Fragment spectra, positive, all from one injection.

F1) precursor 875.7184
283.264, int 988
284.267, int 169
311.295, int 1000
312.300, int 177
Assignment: Ion formula probably C50H99O11+. Confidence 0.80. Retention 709 s.
Peaks:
311.295 = C20H39O2+
283.264 = C18H35O2+

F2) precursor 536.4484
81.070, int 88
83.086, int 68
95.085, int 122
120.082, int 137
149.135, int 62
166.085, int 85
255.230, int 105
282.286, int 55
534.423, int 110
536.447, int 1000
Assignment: Ion formula probably C36H58NO2+. A better scan would help confirm this. Retention 710 s.

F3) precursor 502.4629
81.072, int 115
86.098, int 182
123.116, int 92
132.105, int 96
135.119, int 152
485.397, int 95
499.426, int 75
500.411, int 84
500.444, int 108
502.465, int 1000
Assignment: Ion formula probably C33H60NO2+. Retention 710 s.

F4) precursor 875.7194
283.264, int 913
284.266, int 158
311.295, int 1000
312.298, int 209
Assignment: Ion formula probably C50H99O11+. Confidence 0.80. Retention 710 s.
Peaks:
311.295 = C20H39O2+
283.264 = C18H35O2+

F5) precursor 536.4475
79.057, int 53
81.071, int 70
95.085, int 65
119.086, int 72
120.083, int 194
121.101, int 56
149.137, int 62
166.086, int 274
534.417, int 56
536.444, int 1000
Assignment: Ion formula probably C36H58NO2+. Retention 710 s.

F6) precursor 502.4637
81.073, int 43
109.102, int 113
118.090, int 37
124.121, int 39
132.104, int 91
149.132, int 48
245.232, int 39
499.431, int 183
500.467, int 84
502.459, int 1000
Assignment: No formula scored well. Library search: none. Retention 711 s.

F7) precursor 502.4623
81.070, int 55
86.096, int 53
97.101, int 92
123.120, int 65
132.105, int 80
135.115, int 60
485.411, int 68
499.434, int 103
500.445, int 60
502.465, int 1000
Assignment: Low-mass fragments fit 97.101 C7H13+, 81.070 C6H9+. No formula scored well. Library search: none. Retention 712 s.

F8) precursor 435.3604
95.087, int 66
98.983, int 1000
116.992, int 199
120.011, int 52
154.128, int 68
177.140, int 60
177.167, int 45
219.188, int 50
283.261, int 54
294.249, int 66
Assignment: Ion C24H52O4P+, likely [M+H]+ of C24H51O4P; structure open. Likely class: Organic phosphoric acids and derivatives. Confidence 0.87. Retention 712 s.
Peaks:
98.983 = H4O4P+
Chance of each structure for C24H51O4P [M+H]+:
Tris(2-ethylhexyl)phosphate, CCCCC(CC)COP(=O)(OCC(CC)CCCC)OCC(CC)CCCC 30%
dodecyl dihexyl phosphate, CCCCCCCCCCCCOP(=O)(OCCCCCC)OCCCCCC 5%
other 65%

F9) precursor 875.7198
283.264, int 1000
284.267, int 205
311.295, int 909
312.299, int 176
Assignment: Ion formula probably C50H99O11+. Confidence 0.80. Retention 713 s.
Peaks:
311.295 = C20H39O2+
283.264 = C18H35O2+

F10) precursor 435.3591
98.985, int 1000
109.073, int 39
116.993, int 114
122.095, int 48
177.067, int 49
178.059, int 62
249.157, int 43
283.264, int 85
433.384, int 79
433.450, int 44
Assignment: Tentatively Tris(2-ethylhexyl)phosphate, CCCCC(CC)COP(=O)(OCC(CC)CCCC)OCC(CC)CCCC or a related isomer (C24H51O4P, [M+H]+). Likely class: Organic phosphoric acids and derivatives. A better scan would help confirm this. Confidence 0.55. Retention 716 s.
Peaks:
98.985 = H4O4P+
Chance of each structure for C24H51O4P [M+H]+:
Tris(2-ethylhexyl)phosphate, CCCCC(CC)COP(=O)(OCC(CC)CCCC)OCC(CC)CCCC 31%
didodecyl hydrogen phosphate, CCCCCCCCCCCCOP(=O)(O)OCCCCCCCCCCCC 3%
trioctyl phosphate, CCCCCCCCOP(=O)(OCCCCCCCC)OCCCCCCCC 3%
other 63%

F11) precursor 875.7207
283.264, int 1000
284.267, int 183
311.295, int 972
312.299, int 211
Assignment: Ion formula probably C50H99O11+. Confidence 0.80. Retention 717 s.
Peaks:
311.295 = C20H39O2+
283.264 = C18H35O2+

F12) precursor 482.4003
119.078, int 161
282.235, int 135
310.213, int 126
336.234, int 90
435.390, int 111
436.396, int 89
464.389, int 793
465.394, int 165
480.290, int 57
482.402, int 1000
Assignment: Mass differences fit H2O to 464.389, CH2O2 to 436.396. Formula candidates: C32H52NO2+ 0.47. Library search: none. Retention 722 s.

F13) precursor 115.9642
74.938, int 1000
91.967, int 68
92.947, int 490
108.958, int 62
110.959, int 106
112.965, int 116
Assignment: Likely inorganic or metal-containing ion. Confidence 0.80. Retention 769 s.

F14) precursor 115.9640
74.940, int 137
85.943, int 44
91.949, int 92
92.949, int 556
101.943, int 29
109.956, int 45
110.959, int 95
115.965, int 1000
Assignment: Likely inorganic or metal-containing ion. Confidence 0.80. Retention 770 s.

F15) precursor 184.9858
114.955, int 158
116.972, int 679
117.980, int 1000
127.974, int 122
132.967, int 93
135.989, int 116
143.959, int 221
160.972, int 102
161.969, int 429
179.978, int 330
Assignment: Likely inorganic or metal-containing ion. Confidence 0.80. Retention 770 s.

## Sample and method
Sample origin: Homo sapiens
MS platform: maXis
Run details: method: maXis QTOF LC-MS
Dataset: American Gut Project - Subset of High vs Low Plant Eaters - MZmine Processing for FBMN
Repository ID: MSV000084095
